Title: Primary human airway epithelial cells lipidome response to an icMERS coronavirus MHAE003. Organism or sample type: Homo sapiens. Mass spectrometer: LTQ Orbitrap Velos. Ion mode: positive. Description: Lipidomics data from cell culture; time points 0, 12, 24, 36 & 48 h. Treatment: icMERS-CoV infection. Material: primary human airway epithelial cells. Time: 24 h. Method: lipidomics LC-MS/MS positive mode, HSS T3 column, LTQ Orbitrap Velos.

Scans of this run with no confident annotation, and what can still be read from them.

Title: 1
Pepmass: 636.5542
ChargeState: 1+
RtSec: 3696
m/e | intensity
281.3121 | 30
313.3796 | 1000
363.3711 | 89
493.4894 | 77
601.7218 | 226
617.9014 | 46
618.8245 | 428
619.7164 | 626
Best ion formula, uncertain: C39H74NO5+. This scan alone may not settle the call. Much of the strong signal is not assigned to this ion.

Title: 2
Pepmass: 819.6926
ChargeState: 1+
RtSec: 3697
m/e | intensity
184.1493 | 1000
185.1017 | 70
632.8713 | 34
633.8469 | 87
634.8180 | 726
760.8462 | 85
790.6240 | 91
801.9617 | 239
Best ion formula, uncertain: C46H96N2O7P+. This scan alone may not settle the call. Much of the strong signal is not assigned to this ion.

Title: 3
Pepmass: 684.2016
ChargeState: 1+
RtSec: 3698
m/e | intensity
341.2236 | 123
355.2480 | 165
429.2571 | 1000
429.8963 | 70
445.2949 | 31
Reads as siloxane background ion. This scan alone may not settle the call.

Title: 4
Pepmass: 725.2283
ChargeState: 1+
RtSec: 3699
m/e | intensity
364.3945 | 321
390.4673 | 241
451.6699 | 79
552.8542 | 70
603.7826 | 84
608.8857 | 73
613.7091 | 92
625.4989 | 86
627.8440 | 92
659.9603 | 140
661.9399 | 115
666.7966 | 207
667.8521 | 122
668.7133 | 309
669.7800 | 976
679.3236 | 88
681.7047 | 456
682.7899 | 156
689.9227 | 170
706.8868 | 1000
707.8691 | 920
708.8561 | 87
Best ion formula, uncertain: C33H41O18+. Much of the strong signal is not assigned to this ion.

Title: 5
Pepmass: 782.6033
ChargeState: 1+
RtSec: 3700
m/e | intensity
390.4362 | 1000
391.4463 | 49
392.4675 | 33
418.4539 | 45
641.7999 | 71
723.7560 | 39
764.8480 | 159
Composition C45H85NO7P+; not identified further. This scan alone may not settle the call. Much of the strong signal is not assigned to this ion.

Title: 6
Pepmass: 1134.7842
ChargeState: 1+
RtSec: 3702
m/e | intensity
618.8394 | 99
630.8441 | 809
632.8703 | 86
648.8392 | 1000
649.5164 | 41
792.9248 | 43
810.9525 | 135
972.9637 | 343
Composition C60H112NO18+; not identified further. This scan alone may not settle the call.

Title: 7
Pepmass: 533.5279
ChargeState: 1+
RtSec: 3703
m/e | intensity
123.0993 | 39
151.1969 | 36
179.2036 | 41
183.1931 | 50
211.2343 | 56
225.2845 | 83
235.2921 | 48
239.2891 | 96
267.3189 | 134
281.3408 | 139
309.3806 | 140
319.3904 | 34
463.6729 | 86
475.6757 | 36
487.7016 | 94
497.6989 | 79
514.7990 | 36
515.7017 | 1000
Composition C36H69O2+; not identified further. This scan alone may not settle the call. Much of the strong signal is not assigned to this ion.

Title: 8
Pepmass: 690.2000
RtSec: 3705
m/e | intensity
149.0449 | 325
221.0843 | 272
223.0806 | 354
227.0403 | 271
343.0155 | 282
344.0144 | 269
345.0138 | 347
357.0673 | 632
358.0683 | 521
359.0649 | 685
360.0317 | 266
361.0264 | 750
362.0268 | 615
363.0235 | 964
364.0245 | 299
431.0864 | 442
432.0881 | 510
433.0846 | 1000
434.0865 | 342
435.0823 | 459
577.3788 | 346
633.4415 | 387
Ranked ion formulas (unconfirmed): C32H36NO16+ (91% of fragment height). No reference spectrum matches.

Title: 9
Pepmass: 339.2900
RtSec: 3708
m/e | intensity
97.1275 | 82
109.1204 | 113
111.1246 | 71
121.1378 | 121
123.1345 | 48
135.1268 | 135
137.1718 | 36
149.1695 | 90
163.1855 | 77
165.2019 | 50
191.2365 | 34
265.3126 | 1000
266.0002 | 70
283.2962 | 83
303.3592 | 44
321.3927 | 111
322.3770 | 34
Best ion formula, uncertain: C21H39O3+. This scan alone may not settle the call.

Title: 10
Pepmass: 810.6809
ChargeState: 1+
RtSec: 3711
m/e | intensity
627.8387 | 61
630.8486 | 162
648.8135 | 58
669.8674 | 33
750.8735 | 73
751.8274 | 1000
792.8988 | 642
Best ion formula, uncertain: C48H92NO8+. Another ion of the same compound would help confirm this. Much of the strong signal is not assigned to this ion.

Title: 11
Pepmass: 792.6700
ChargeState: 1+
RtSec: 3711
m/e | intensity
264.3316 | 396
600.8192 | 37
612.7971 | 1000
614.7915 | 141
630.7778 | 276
Composition C48H90NO7+; not identified further. This scan alone may not settle the call. Much of the strong signal is not assigned to this ion.

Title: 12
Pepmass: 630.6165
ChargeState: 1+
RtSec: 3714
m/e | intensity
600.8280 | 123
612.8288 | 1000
Composition C42H80NO2+; not identified further. This scan alone may not settle the call. Much of the strong signal is not assigned to this ion.

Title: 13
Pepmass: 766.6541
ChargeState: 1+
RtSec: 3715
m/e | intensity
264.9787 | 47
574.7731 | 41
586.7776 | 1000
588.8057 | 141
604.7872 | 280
Composition C46H88NO7+; not identified further. This scan alone may not settle the call. Much of the strong signal is not assigned to this ion.

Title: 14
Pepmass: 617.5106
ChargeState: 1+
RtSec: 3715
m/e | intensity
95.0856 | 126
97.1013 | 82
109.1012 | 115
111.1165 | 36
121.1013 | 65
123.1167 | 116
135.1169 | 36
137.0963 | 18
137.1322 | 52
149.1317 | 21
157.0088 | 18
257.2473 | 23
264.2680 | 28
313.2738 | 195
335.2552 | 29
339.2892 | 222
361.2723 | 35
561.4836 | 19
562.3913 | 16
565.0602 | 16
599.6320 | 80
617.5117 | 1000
Best ion formula, uncertain: C37H70NaO5+.
Peak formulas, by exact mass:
95.0856 C7H11+
97.1013 C7H13+
109.1012 C8H13+
111.1165 C8H15+
121.1013 C9H13+
123.1167 C9H15+
135.1169 C10H15+
137.0963 C9H13O+
137.1322 C10H17+
149.1317 C11H17+
257.2473 C16H33O2+
313.2738 C19H37O3+
335.2552 C19H36NaO3+
339.2892 C21H39O3+
361.2723 C21H38NaO3+
561.4836 C34H66NaO4+
617.5117 C37H70NaO5+ (precursor)

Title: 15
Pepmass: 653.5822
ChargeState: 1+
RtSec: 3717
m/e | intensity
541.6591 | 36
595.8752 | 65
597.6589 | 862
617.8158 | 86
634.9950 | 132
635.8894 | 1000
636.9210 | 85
Reads as inorganic or metal-containing ion. This scan alone may not settle the call.

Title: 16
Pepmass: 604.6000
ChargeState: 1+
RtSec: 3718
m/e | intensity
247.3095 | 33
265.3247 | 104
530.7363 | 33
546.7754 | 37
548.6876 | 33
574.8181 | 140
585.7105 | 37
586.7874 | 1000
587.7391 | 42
Composition C40H78NO2+; not identified further. This scan alone may not settle the call.

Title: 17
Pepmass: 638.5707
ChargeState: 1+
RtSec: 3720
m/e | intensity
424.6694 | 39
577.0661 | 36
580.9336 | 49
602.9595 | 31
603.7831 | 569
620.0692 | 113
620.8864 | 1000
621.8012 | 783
Composition C39H76NO5+; not identified further. This scan alone may not settle the call. Much of the strong signal is not assigned to this ion.

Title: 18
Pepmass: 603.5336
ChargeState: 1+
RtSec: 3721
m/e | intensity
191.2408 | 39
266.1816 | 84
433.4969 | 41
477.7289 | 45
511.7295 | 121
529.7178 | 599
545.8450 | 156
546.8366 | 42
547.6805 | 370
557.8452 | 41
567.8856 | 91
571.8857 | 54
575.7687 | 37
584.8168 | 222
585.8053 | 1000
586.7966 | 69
Composition C39H71O4+; not identified further. This scan alone may not settle the call.

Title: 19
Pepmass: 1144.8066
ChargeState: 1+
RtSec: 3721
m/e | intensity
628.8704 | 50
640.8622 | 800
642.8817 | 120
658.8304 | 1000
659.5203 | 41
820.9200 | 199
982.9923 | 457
Best ion formula, uncertain: C62H114NO17+. This scan alone may not settle the call.

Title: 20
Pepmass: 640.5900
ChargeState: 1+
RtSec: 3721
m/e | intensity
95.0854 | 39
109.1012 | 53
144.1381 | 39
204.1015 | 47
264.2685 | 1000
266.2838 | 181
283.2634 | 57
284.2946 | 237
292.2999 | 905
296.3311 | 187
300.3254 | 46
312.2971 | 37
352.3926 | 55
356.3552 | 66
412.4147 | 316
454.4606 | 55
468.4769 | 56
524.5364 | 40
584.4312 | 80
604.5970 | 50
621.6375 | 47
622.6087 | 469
Tentatively the lipid Cer 39:1;O4 (C39H77NO5, [M+H]+).
Peak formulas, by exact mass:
109.1012 C8H13+
264.2685 C18H34N+
266.2838 C18H36N+
283.2634 C18H35O2+
284.2946 C18H38NO+
292.2999 C20H38N+
296.3311 C20H42N+
300.3254 C19H42NO+
352.3926 C24H50N+
412.4147 C26H54NO2+
454.4606 C29H60NO2+
468.4769 C30H62NO2+

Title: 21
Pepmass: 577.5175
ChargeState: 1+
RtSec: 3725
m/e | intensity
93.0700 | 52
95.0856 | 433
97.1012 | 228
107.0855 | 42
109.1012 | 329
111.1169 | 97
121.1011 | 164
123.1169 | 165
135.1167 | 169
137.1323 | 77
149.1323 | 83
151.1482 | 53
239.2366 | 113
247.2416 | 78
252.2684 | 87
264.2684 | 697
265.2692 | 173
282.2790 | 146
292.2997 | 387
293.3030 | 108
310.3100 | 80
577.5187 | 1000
Composition C37H69O4+; not identified further. Likely class: Glycerolipids.
Peak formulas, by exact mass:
93.0700 C7H9+
95.0856 C7H11+
97.1012 C7H13+
107.0855 C8H11+
109.1012 C8H13+
111.1169 C8H15+
121.1011 C9H13+
123.1169 C9H15+
135.1167 C10H15+
137.1323 C10H17+
149.1323 C11H17+
151.1482 C11H19+
239.2366 C16H31O+
247.2416 C18H31+
577.5187 C37H69O4+ (precursor)

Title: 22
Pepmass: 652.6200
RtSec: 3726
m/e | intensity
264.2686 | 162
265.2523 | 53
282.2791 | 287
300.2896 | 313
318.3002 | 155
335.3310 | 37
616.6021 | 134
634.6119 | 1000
Tentatively the lipid Cer 41:1;O3 (C41H81NO4, [M+H]+).
Peak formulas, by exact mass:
264.2686 C18H34N+
265.2523 C18H33O+
282.2791 C18H36NO+
300.2896 C18H38NO2+
318.3002 C18H40NO3+
616.6021 C41H78NO2+
634.6119 C41H80NO3+
